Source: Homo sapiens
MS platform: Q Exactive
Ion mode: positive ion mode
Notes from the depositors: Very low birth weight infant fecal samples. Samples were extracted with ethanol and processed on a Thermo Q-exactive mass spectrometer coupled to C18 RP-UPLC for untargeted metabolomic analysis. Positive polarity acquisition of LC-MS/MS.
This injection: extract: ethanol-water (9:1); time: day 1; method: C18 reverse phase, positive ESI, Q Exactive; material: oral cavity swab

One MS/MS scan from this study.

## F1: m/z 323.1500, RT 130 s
69.034: 2.31 = C4H5O+ | 95.049: 3.30 = C6H7O+ | 99.044: 3.64 = C5H7O2+ | 113.060: 2.55 = C6H9O2+ | 133.101: 5.00 = C10H13+ | 151.111: 3.38 = C10H15O+ | 181.050: 2.55 = C9H9O4+ | 181.086: 2.33 = C10H13O3+ | 215.129: 2.65 = C11H19O4+ | 271.154: 3.43 | 289.165: 5.27 | 305.136: 11.83 | 306.138: 3.17 | 323.147: 100.00 = C17H23O6+ (precursor)
Result: Best ion formula, uncertain: C17H23O6+. This scan alone may not settle the call. Estimated probability 0.68.
